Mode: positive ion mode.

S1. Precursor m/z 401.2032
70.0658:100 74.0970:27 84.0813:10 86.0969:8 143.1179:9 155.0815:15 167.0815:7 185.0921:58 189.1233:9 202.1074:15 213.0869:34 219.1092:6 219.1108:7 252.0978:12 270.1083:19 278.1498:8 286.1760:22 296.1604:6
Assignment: Ion formula probably C17H29N4O7+. RT 6.5 min.
Peak formulas, by exact mass: 296.1604 C14H22N3O4+; 286.1760 C13H24N3O4+; 278.1498 C14H20N3O3+; 270.1083 C11H16N3O5+; 252.0978 C11H14N3O4+; 219.1092 C7H15N4O4+; 213.0869 C9H13N2O4+; 202.1074 C9H16NO4+; 189.1233 C8H17N2O3+; 185.0921 C8H13N2O3+; 167.0815 C8H11N2O2+; 155.0815 C7H11N2O2+; 143.1179 C7H15N2O+; 86.0969 C5H12N+; 84.0813 C5H10N+; 74.0970 C4H12N+; 70.0658 C4H8N+

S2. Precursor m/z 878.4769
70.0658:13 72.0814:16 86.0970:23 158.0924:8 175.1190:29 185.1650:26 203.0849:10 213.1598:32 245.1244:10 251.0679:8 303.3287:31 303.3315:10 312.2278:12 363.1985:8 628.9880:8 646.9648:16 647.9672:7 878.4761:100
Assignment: Ion formula probably C44H64N9O10+. The call may need more than this one scan. RT 6.5 min.
Peak formulas, by exact mass: 878.4761 C44H64N9O10+ precursor; 312.2278 C14H28N6O2+•; 245.1244 C9H17N4O4+; 213.1598 C11H21N2O2+; 185.1650 C10H21N2O+; 175.1190 C6H15N4O2+; 158.0924 C6H12N3O2+; 86.0970 C5H12N+; 72.0814 C4H10N+; 70.0658 C4H8N+

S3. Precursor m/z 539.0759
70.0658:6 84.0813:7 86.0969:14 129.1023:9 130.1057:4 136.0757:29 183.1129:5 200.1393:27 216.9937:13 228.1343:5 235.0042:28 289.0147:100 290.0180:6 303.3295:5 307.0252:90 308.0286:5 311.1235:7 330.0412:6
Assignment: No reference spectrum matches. No formula scored well. Fragments with one fitting formula: 136.0757 C8H10NO+, 86.0969 C5H12N+, 84.0813 C5H10N+, 70.0658 C4H8N+. Possible markers: 136.0757 (tyrosine immonium). RT 6.5 min.

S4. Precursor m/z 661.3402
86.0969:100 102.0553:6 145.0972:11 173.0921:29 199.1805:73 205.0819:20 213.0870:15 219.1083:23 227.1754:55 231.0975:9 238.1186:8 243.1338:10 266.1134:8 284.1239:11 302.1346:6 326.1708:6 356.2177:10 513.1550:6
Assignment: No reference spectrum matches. No formula scored well. Fragments with one fitting formula: 173.0921 C7H13N2O3+, 145.0972 C6H13N2O2+, 102.0553 C4H8NO2+, 86.0969 C5H12N+. Possible markers: 86.0969 (leucine or isoleucine immonium). RT 6.6 min.

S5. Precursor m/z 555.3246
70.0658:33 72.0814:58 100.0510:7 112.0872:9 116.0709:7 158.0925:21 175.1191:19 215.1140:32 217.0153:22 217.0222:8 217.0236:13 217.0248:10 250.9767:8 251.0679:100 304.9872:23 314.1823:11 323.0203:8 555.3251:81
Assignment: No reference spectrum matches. No formula scored well. Fragments with one fitting formula: 158.0925 C6H12N3O2+, 116.0709 C5H10NO2+, 112.0872 C5H10N3+, 100.0510 C3H6N3O+, 72.0814 C4H10N+, 70.0658 C4H8N+. Possible markers: 70.0658 (proline immonium). RT 6.7 min.

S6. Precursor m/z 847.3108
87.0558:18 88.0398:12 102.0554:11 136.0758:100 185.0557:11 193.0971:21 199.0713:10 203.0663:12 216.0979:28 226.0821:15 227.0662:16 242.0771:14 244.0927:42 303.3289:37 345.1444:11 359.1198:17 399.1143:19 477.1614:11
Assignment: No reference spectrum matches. No formula scored well. Fragments with one fitting formula: 136.0758 C8H10NO+, 102.0554 C4H8NO2+, 88.0398 C3H6NO2+, 87.0558 C3H7N2O+. Possible markers: 136.0758 (tyrosine immonium). RT 6.7 min.

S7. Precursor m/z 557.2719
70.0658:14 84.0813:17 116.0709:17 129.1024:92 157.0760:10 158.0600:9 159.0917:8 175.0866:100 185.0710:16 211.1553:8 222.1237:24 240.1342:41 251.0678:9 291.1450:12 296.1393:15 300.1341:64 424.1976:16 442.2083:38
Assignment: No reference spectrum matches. No formula scored well. Fragments with one fitting formula: 159.0917 C10H11N2+, 158.0600 C10H8NO+, 157.0760 C10H9N2+, 116.0709 C5H10NO2+, 84.0813 C5H10N+, 70.0658 C4H8N+. Possible markers: 84.0813 (lysine or pipecolate immonium). RT 6.8 min.

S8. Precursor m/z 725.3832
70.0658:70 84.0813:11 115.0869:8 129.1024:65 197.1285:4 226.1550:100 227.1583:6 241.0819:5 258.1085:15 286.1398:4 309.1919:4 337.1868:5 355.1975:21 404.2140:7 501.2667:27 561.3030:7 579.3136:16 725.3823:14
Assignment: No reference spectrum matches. No formula scored well. Fragments with one fitting formula: 115.0869 C5H11N2O+, 84.0813 C5H10N+, 70.0658 C4H8N+. Possible markers: 70.0658 (proline immonium). RT 6.9 min.

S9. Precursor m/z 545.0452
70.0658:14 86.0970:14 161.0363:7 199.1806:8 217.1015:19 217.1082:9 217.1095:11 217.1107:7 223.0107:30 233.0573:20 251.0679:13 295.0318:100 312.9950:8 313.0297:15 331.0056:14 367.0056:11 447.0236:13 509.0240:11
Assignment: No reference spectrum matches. No formula scored well. Fragments with one fitting formula: 86.0970 C5H12N+, 70.0658 C4H8N+. RT 7.0 min.

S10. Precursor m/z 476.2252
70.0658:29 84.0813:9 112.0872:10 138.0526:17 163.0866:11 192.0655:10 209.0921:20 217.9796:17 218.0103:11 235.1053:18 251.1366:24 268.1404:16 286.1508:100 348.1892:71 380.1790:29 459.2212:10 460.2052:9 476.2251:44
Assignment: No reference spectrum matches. No formula scored well. Fragments with one fitting formula: 163.0866 C9H11N2O+, 112.0872 C5H10N3+, 84.0813 C5H10N+, 70.0658 C4H8N+. Possible markers: 70.0658 (proline immonium). RT 7.0 min.

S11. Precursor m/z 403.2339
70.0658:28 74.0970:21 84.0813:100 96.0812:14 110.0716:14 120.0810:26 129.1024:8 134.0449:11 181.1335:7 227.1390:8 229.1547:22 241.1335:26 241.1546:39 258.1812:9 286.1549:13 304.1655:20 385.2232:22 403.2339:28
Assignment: Ion C21H31N4O4+, likely [M+H]+ of C21H30N4O4; structure open. RT 7.0 min.
Peak formulas, by exact mass: 403.2339 C21H31N4O4+ precursor; 304.1655 C16H22N3O3+ (C5H9NO lost); 286.1549 C16H20N3O2+; 258.1812 C12H24N3O3+; 241.1546 C12H21N2O3+; 241.1335 C15H17N2O+; 229.1547 C11H21N2O3+; 227.1390 C11H19N2O3+; 181.1335 C10H17N2O+; 134.0449 C4H8NO4+; 120.0810 C8H10N+; 110.0716 C5H8N3+; 96.0812 C6H10N+; 84.0813 C5H10N+; 74.0970 C4H12N+; 70.0658 C4H8N+

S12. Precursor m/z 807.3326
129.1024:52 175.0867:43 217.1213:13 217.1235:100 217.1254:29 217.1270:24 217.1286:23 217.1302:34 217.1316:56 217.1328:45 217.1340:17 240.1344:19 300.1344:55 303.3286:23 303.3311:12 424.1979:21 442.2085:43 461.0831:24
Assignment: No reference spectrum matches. No formula scored well. RT 7.1 min.

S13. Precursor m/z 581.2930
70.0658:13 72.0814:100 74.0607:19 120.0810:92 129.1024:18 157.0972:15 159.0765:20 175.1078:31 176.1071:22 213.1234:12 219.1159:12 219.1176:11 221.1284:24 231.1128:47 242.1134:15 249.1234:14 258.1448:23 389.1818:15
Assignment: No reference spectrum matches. No formula scored well. Fragments with one fitting formula: 159.0765 C6H11N2O3+, 157.0972 C7H13N2O2+, 120.0810 C8H10N+, 74.0607 C3H8NO+, 72.0814 C4H10N+, 70.0658 C4H8N+. Possible markers: 120.0810 (phenylalanine immonium). RT 7.1 min.

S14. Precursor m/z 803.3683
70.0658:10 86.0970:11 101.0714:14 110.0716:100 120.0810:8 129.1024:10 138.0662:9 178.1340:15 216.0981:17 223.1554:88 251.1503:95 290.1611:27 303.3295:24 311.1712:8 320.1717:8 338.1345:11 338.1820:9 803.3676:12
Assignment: Ion formula probably C35H51N10O12+. RT 7.1 min.
Peak formulas, by exact mass: 803.3676 C35H51N10O12+ precursor; 338.1820 C14H28NO8+; 338.1345 C13H18N6O5+•; 311.1712 C13H27O8+; 216.0981 C8H14N3O4+; 178.1340 C10H16N3+; 138.0662 C6H8N3O+; 120.0810 C8H10N+; 110.0716 C5H8N3+; 101.0714 C4H9N2O+; 86.0970 C5H12N+; 70.0658 C4H8N+
Chance of each structure for C35H50N10O12 [M+H]+: CCC(C)C(NC(=O)C(N)Cc1cnc[nH]1)C(=O)NC(CC(N)=O)C(=O)NC(CCC(N)=O)C(=O)NC(CCC(=O)O)C(=O)NC(Cc1ccc(O)cc1)C(=O)O (in silico), p=11%; not listed, p=89%

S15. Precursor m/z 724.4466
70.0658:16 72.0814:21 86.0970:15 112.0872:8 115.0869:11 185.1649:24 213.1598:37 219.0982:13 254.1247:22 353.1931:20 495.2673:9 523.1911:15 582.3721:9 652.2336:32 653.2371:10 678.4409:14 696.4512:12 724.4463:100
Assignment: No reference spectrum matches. No formula scored well. Fragments with one fitting formula: 115.0869 C5H11N2O+, 112.0872 C5H10N3+, 86.0970 C5H12N+, 72.0814 C4H10N+, 70.0658 C4H8N+. Possible markers: 86.0970 (leucine or isoleucine immonium), 70.0658 (proline immonium). RT 7.2 min.

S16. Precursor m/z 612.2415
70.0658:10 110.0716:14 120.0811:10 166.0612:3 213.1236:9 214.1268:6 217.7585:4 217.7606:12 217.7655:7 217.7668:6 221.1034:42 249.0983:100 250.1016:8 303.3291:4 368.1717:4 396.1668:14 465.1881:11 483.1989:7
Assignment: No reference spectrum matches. No formula scored well. Fragments with one fitting formula: 120.0811 C8H10N+, 110.0716 C5H8N3+, 70.0658 C4H8N+. RT 7.2 min.

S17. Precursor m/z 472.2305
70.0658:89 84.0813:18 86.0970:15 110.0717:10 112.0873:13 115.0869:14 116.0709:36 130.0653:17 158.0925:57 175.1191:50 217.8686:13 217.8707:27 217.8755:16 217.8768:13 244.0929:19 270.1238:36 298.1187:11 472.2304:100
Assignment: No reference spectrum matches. No formula scored well. Fragments with one fitting formula: 158.0925 C6H12N3O2+, 130.0653 C9H8N+, 116.0709 C5H10NO2+, 115.0869 C5H11N2O+, 112.0873 C5H10N3+, 110.0717 C5H8N3+, 86.0970 C5H12N+, 84.0813 C5H10N+, 70.0658 C4H8N+. Possible markers: 130.0653 (indole methylene), 86.0970 (leucine or isoleucine immonium), 84.0813 (lysine or pipecolate immonium). RT 7.2 min.

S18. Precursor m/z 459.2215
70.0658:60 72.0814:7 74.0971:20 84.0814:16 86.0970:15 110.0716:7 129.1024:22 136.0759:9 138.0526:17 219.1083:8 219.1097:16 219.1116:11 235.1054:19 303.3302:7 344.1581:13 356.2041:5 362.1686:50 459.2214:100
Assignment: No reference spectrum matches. No formula scored well. Fragments with one fitting formula: 136.0759 C8H10NO+, 110.0716 C5H8N3+, 86.0970 C5H12N+, 84.0814 C5H10N+, 74.0971 C4H12N+, 72.0814 C4H10N+, 70.0658 C4H8N+. Possible markers: 136.0759 (tyrosine immonium), 86.0970 (leucine or isoleucine immonium), 84.0814 (lysine or pipecolate immonium). RT 7.2 min.

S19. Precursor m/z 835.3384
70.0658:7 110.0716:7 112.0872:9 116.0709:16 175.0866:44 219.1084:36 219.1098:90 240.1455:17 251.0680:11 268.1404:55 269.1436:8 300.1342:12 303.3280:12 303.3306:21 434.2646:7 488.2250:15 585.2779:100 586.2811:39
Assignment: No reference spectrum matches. No formula scored well. Fragments with one fitting formula: 116.0709 C5H10NO2+, 112.0872 C5H10N3+, 110.0716 C5H8N3+, 70.0658 C4H8N+. RT 7.2 min.

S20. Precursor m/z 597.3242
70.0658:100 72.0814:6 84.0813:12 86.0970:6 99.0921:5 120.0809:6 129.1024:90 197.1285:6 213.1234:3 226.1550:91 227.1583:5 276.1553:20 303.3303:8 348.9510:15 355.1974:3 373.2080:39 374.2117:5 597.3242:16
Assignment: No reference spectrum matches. No formula scored well. Fragments with one fitting formula: 120.0809 C8H10N+, 99.0921 C5H11N2+, 86.0970 C5H12N+, 84.0813 C5H10N+, 72.0814 C4H10N+, 70.0658 C4H8N+. Possible markers: 70.0658 (proline immonium). RT 7.3 min.

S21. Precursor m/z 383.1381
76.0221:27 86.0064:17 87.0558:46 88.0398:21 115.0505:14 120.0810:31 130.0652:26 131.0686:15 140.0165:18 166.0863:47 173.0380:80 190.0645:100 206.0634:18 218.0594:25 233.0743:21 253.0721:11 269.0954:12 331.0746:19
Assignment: [M+H]+ of C16H22N4O5S; probably Asn-Cys-Phe, NC(=O)CC(N)C(=O)NC(CS)C(=O)NC(Cc1ccccc1)C(=O)O or a near isomer. Likely class: Polypeptides. RT 7.3 min.
Peak formulas, by exact mass: 269.0954 C12H17N2O3S+; 253.0721 C13H9N4O2+; 233.0743 C12H13N2OS+; 206.0634 C11H12NOS+; 190.0645 C6H12N3O2S+; 173.0380 C6H9N2O2S+; 166.0863 C9H12NO2+; 140.0165 C6H6NOS+; 130.0652 C9H8N+; 120.0810 C8H10N+; 115.0505 C4H7N2O2+; 88.0398 C3H6NO2+; 87.0558 C3H7N2O+; 86.0064 C3H4NS+; 76.0221 C2H6NS+
Chance of each structure for C16H22N4O5S [M+H]+: Asn-Cys-Phe, NC(=O)CC(N)C(=O)NC(CS)C(=O)NC(Cc1ccccc1)C(=O)O, p=79%; not listed, p=21%

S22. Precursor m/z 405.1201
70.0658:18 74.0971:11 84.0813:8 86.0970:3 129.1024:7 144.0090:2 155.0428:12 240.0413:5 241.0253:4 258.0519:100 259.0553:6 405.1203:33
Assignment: [M+Na]+ of C16H22N4O5S; probably Asn-Cys-Phe, NC(=O)CC(N)C(=O)NC(CS)C(=O)NC(Cc1ccccc1)C(=O)O or a near isomer. This ion alone may not settle the call. RT 7.4 min.
Peak formulas, by exact mass: 405.1203 C16H22N4NaO5S+ precursor; 155.0428 C4H8N2NaO3+; 84.0813 C5H10N+; 74.0971 C4H12N+; 70.0658 C4H8N+

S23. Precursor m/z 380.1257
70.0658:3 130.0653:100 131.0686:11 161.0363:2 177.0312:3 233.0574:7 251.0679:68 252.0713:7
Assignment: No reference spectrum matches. Formula candidates: C18H23NO6P+, score 0.18. Fragments with one fitting formula: 130.0653 C9H8N+. Possible markers: 130.0653 (indole methylene). RT 7.4 min.

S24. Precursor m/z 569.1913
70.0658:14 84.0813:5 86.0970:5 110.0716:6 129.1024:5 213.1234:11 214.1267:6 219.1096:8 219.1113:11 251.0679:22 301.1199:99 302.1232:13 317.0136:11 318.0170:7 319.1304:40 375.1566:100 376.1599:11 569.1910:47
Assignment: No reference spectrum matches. No formula scored well. Fragments with one fitting formula: 110.0716 C5H8N3+, 86.0970 C5H12N+, 70.0658 C4H8N+. RT 7.4 min.

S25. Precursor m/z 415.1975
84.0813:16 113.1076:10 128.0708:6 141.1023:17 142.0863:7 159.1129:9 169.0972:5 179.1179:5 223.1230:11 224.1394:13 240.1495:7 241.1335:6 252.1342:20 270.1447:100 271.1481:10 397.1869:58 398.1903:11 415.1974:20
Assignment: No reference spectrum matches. No formula scored well. Fragments with one fitting formula: 169.0972 C8H13N2O2+, 159.1129 C7H15N2O2+, 142.0863 C7H12NO2+, 141.1023 C7H13N2O+, 128.0708 C6H10NO2+, 113.1076 C6H13N2+, 84.0813 C5H10N+. Possible markers: 84.0813 (lysine or pipecolate immonium). RT 7.5 min.

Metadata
Organism: Vipera
Mass spectrometer: Q Exactive HF
Preparation in this study: Venom samples analysed native or reduced with TCEP; top-down LC-MS/MS on Q Exactive HF.
This injection: treatment: reduced with TCEP; material: venom
Title: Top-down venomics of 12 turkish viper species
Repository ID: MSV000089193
